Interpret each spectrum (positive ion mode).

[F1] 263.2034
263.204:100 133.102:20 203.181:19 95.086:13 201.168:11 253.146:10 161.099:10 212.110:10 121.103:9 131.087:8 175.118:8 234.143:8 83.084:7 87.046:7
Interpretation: Tentative composition C17H27O2+. Retention 6.8 min.

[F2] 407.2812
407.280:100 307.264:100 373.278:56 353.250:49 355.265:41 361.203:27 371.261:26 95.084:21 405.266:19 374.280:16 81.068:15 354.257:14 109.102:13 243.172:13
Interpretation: [M+H]+ of C24H38O5; a weak lead is CC(CCC(=O)O)C1CCC2C3OC(=O)CC4CC(O)CCC4(C)C3CCC12C or something close to it. Confidence 0.51. Retention 6.6 min.
Ranked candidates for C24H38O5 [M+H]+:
0.30 3-Dehydrocholic acid, CC(CCC(=O)O)C1CCC2C3C(O)CC4CC(=O)CCC4(C)C3CC(O)C12C
0.17 3alpha,9alpha-Dihydroxy-11-oxo-5beta-cholan-24-oic Acid, CC(CCC(=O)O)C1CCC2C3CCC4CC(O)CCC4(C)C3(O)C(=O)CC12C
0.11 CC(CCC(=O)O)C1CCC2C3C(=O)CC4CC(O)CCC4(C)C3C(O)CC12C
0.05 CC(CCC(=O)O)C1CCC2C3OC(=O)CC4CC(O)CCC4(C)C3CCC12C
0.37 other
Assigned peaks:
81.068 = C6H9+
109.102 = C8H13+
307.264 = C20H35O2+ (C4H4O3 lost)
353.250 = C24H33O2+ (3 H2O lost)
371.261 = C24H35O3+ (2 H2O lost)
407.280 = precursor

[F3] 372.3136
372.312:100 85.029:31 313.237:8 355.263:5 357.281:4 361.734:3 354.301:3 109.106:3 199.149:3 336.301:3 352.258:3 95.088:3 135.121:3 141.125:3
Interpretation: Tentative composition C21H42NO4+. Confidence 0.85. Retention 7.1 min.
Assigned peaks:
85.029 = C4H5O2+
95.088 = C7H11+
199.149 = C15H19+ (C6H23NO4 lost)
313.237 = C18H33O4+ (C3H9N lost)
354.301 = C21H40NO3+ (H2O lost)

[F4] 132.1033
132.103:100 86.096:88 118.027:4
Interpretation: C6H14NO2+; most likely C6H13NO2 as [M+H]+. No structure assigned. Confidence 0.88. Retention 7.2 min.
Ranked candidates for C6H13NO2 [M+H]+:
0.30 Isoleucine, CCC(C)C(N)C(=O)O
0.05 Leucine, CC(C)CC(N)C(=O)O
0.65 other
Assigned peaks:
86.096 = C5H12N+ (CH2O2 lost)
132.103 = precursor

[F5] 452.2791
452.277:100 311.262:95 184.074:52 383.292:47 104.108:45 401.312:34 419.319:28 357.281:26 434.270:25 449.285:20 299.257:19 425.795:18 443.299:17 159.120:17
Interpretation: Tentative composition C21H43NO7P+. Confidence 0.58. Retention 6.9 min.
Assigned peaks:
104.108 = C5H14NO+
184.074 = C5H15NO4P+
299.257 = C18H35O3+ (C3H8NO4P lost)
311.262 = C19H35O3+ (C2H8NO4P lost)
434.270 = C21H41NO6P+ (H2O lost)
452.277 = precursor

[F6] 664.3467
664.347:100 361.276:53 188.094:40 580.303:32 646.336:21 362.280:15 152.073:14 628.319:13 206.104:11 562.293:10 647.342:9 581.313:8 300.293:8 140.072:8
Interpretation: C31H55NO12P+; most likely C31H54NO12P as [M+H]+. No structure assigned. Confidence 0.72. Retention 7.0 min.
Ranked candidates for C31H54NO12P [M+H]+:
0.08 CCCCCC=CCC=CCC=CCC=CCCCC(=O)OC(CO)COP(=O)(O)OCCNCC1(O)OCC(O)C(O)C1O (in silico)
0.06 CCCCCC=CCC=CCC=CCC=CCCCC(=O)OCC(O)COP(=O)(O)OCCNCC1(O)OCC(O)C(O)C1O (in silico)
0.86 other
Assigned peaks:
140.072 = C7H10NO2+
152.073 = C8H10NO2+
188.094 = C8H14NO4+
206.104 = C8H16NO5+
300.293 = C18H38NO2+
361.276 = C23H37O3+
580.303 = C30H47NO8P+ (CH8O4 lost)
581.313 = C27H50O11P+ (C4H5NO lost)
646.336 = C31H53NO11P+ (H2O lost)
664.347 = precursor

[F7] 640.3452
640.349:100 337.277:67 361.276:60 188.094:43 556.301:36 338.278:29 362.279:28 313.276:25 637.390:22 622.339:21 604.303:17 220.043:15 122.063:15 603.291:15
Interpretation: [M+H]+ of C29H54NO12P; a weak lead is Hexosyl LPE 18:2, CCCCCC=CCC=CCCCCCCCC(=O)OC(CO)COP(=O)(O)OCCNC1OC(CO)C(O)C(O)C1O or something close to it. A better scan would help confirm this. Confidence 0.52. Retention 7.0 min.
Ranked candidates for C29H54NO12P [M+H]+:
0.22 Hexosyl LPE 18:2, CCCCCC=CCC=CCCCCCCCC(=O)OC(CO)COP(=O)(O)OCCNC1OC(CO)C(O)C(O)C1O
0.15 CCCCCC=CCC=CCCCCCCCC(=O)OC(CO)COP(=O)(O)OCCNCC1(O)OCC(O)C(O)C1O
0.11 CCCCCC=CCC=CCCCCCCCC(=O)OCC(O)COP(=O)(O)OCCNCC1(O)OCC(O)C(O)C1O
0.52 other
Assigned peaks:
188.094 = C8H14NO4+
313.276 = C19H37O3+
337.277 = C21H37O3+
361.276 = C23H37O3+
556.301 = C28H47NO8P+ (CH8O4 lost)
622.339 = C29H53NO11P+ (H2O lost)
640.349 = precursor

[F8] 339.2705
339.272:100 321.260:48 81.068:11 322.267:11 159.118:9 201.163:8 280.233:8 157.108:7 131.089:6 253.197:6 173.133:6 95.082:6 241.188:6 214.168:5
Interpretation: Tentative composition C24H35O+. Confidence 0.59. Retention 6.8 min.
Assigned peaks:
159.118 = C12H15+ (C12H20O lost)
173.133 = C13H17+ (C11H18O lost)
201.163 = C15H21+ (C9H14O lost)
253.197 = C19H25+ (C5H10O lost)
321.260 = C24H33+ (H2O lost)
339.272 = precursor

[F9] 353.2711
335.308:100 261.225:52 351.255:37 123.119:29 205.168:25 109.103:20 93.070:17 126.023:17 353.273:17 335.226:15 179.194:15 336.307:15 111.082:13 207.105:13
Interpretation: Ion formula C21H37O4+; adduct and structure open. A better scan would help confirm this. Retention 7.1 min.

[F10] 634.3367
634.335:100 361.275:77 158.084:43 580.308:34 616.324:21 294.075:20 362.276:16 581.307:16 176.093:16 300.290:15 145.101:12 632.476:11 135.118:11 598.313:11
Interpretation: Losses from the precursor: H2O to 616.324, 2 H2O to 598.313, 3 H2O to 580.308. Tentative formulas, best first: C32H48N3O10+ (85% of fragment height). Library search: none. Retention 7.2 min.

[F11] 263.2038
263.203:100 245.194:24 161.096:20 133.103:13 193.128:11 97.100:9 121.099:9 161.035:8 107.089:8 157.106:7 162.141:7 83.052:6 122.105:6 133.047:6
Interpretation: Tentative composition C17H27O2+. Retention 6.8 min.

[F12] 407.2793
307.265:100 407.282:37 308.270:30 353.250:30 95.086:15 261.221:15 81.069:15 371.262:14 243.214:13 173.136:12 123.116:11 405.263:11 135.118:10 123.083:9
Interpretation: C24H39O5+; most likely C24H38O5 as [M+H]+. No structure assigned. A better scan would help confirm this. Confidence 0.79. Retention 6.7 min.
Ranked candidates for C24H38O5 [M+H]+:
0.30 3-Dehydrocholic acid, CC(CCC(=O)O)C1CCC2C3C(O)CC4CC(=O)CCC4(C)C3CC(O)C12C
0.15 3alpha,9alpha-Dihydroxy-11-oxo-5beta-cholan-24-oic Acid, CC(CCC(=O)O)C1CCC2C3CCC4CC(O)CCC4(C)C3(O)C(=O)CC12C
0.10 CC(CCC(=O)O)C1CCC2C3C(=O)CC4CC(O)CCC4(C)C3C(O)CC12C
0.05 CC(CCC(=O)O)C1CCC2C3OC(=O)CC4CC(O)CCC4(C)C3CCC12C
0.40 other
Assigned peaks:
81.069 = C6H9+
95.086 = C7H11+
123.116 = C9H15+
135.118 = C10H15+
243.214 = C18H27+ (C6H12O5 lost)
261.221 = C18H29O+ (C6H10O4 lost)
307.265 = C20H35O2+ (C4H4O3 lost)
353.250 = C24H33O2+ (3 H2O lost)
371.262 = C24H35O3+ (2 H2O lost)
407.282 = precursor

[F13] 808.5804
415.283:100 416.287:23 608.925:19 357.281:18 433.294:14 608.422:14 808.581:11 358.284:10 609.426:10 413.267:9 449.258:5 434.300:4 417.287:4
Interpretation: Tentative composition C48H80NaO8+. What was isolated is the M+1 isotope of that ion. Confidence 0.68. Retention 6.8 min.

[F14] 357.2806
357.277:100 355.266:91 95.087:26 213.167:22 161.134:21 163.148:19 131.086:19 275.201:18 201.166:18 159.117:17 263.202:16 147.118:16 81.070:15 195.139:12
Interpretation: Tentative composition C24H37O2+. Confidence 0.86. Retention 6.6 min.
Assigned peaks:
81.070 = C6H9+
95.087 = C7H11+
131.086 = C10H11+
147.118 = C11H15+
159.117 = C12H15+ (C12H22O2 lost)
161.134 = C12H17+ (C12H20O2 lost)
163.148 = C12H19+ (C12H18O2 lost)
195.139 = C12H19O2+ (C12H18 lost)
201.166 = C15H21+ (C9H16O2 lost)
213.167 = C16H21+ (C8H16O2 lost)
263.202 = C17H27O2+ (C7H10 lost)
275.201 = C18H27O2+ (C6H10 lost)
357.277 = precursor

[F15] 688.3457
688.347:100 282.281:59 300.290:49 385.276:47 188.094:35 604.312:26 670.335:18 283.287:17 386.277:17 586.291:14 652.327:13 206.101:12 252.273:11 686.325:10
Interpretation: Losses from the precursor: H2O to 670.335, 2 H2O to 652.327. Tentative formulas, best first: C41H48F2NO6+ (100% of fragment height); C35H50N3O11+ (96% of fragment height). If C41H48F2NO6+: fragments: 670.335 C41H46F2NO5+, 652.327 C41H44F2NO4+, 300.290 C18H38NO2+, 282.281 C18H36NO+, 252.273 C17H34N+, 188.094 C8H14NO4+. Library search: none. Retention 7.0 min.

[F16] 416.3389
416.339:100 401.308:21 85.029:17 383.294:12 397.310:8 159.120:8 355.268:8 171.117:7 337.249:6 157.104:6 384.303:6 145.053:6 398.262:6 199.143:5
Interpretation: Tentative composition C23H46NO5+. A better scan would help confirm this. Retention 7.1 min.

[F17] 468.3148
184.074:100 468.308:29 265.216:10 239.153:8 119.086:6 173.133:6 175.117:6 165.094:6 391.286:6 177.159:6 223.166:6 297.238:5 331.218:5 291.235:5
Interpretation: Ion formula C22H47NO7P+; adduct and structure open. Likely class: Glycerophospholipids. A better scan would help confirm this. Confidence 0.98. Retention 6.6 min.
Assigned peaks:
119.086 = C9H11+
173.133 = C13H17+
184.074 = C5H15NO4P+
291.235 = C19H31O2+ (C3H16NO5P lost)
468.308 = precursor

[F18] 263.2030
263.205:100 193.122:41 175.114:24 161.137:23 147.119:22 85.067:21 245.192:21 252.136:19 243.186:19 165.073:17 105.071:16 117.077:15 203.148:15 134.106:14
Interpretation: Tentative composition C17H27O2+. Retention 6.8 min.

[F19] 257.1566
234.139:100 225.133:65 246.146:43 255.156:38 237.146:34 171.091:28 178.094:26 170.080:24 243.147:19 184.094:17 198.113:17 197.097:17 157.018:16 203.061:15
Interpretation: No formula scored well. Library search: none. Retention 6.9 min.

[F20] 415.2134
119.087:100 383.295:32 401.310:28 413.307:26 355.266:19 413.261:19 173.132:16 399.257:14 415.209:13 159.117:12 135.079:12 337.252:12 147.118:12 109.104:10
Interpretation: Ion formula C24H31O6+; adduct and structure open. A better scan would help confirm this. Retention 6.6 min.

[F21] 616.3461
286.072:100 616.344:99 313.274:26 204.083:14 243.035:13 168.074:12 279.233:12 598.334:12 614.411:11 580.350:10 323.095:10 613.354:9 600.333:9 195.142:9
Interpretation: C27H55NO12P+; most likely C27H54NO12P as [M+H]+. No structure assigned. A better scan would help confirm this. Confidence 0.80. Retention 7.2 min.
Ranked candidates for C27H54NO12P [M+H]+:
0.28 CCCCCCCCCCCCCCCC(=O)OCC(O)COP(=O)(O)OCCNCC1(O)OCC(O)C(O)C1O
0.09 CCCCCCCCCCCCCCCC(=O)OC(CO)COP(=O)(O)OCCNCC1(O)OCC(O)C(O)C1O
0.63 other
Assigned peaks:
204.083 = C15H10N+
279.233 = C18H31O2+
313.274 = C19H37O3+
598.334 = C27H53NO11P+ (H2O lost)
616.344 = precursor

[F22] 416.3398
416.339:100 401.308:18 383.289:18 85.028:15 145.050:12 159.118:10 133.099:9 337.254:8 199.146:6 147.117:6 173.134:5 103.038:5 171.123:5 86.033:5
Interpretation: Tentative composition C23H46NO5+. A better scan would help confirm this. Retention 7.1 min.

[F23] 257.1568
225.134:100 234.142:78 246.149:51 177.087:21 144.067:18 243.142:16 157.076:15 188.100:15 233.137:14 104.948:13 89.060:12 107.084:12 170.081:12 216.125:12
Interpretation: Small ions: 89.060 C4H9O2+. No formula scored well. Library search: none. Retention 6.8 min.

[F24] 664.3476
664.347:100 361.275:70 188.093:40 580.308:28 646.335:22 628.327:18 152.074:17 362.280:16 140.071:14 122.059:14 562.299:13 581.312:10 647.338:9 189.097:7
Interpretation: Tentative composition C31H55NO12P+. Confidence 0.81. Retention 7.0 min.
Assigned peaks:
122.059 = C7H8NO+
140.071 = C7H10NO2+
188.093 = C8H14NO4+
361.275 = C23H37O3+
628.327 = C31H51NO10P+ (2 H2O lost)
646.335 = C31H53NO11P+ (H2O lost)
664.347 = precursor

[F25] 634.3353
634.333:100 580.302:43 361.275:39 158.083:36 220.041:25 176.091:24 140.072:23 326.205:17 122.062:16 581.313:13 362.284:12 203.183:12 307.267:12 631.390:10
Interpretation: Losses from the precursor: 3 H2O to 580.302. No formula scored well. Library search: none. Retention 7.2 min.

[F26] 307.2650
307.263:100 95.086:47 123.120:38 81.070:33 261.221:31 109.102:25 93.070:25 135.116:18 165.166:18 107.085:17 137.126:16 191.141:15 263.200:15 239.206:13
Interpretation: Ion formula C20H35O2+; adduct and structure open. Retention 6.6 min.

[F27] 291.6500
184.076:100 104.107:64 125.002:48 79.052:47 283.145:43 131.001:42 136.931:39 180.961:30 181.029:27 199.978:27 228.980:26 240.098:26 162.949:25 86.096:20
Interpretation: Small ions: 86.096 C5H12N+. No formula scored well. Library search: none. Retention 7.3 min.

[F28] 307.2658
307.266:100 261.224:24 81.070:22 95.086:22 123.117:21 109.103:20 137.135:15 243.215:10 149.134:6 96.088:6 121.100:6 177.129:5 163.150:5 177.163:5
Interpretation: C20H35O2+; most likely C20H34O2 as [M+H]+. No structure assigned. Confidence 0.92. Retention 6.7 min.
Assigned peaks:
81.070 = C6H9+
95.086 = C7H11+
109.103 = C8H13+ (C12H22O2 lost)
121.100 = C9H13+ (C11H22O2 lost)
123.117 = C9H15+ (C11H20O2 lost)
137.135 = C10H17+ (C10H18O2 lost)
149.134 = C11H17+ (C9H18O2 lost)
163.150 = C12H19+ (C8H16O2 lost)
177.129 = C12H17O+ (C8H18O lost)
243.215 = C18H27+ (C2H8O2 lost)
261.224 = C18H29O+ (C2H6O lost)
307.266 = precursor

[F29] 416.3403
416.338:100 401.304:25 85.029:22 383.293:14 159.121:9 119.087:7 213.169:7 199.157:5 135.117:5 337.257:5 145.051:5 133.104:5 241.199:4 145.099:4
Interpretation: Tentative composition C23H46NO5+. A better scan would help confirm this. Retention 7.0 min.

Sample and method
Sample origin: Mus musculus
MS platform: maXis
Sample metadata: material: feces; time: 11 months; extract: ethanol-water (9:1); strain: C57Bl/6; health: NASH, HCC, CD8KO; method: reverse phase C18, ESI positive, maXis Impact HD; antibiotics: none; treatment: high-fat diet; genotype: Cd8a knockout
Title: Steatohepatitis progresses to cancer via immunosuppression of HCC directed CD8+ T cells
